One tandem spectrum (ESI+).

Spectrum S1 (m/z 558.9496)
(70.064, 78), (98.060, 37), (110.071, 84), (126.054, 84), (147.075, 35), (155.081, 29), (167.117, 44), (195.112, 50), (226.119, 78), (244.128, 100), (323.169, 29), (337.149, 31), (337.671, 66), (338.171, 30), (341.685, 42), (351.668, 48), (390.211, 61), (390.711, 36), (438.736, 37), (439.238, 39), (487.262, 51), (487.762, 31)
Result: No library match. No formula scored well. Small ions: 110.071 C5H8N3+, 70.064 C4H8N+. RT = 147 s

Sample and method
Organism: Homo sapiens
Acquired on: maXis
Preparation in this study: Saliva extracted with standard methanol extraction; C18 reversed-phase UHPLC, Bruker maXis Impact, positive mode LC-MS/MS, 12 min gradient.
Material: saliva
Time: time point 6
Extract: methanol
Title: SEED - Saliva Metabolomics
Keywords: SEED, Saliva
Repository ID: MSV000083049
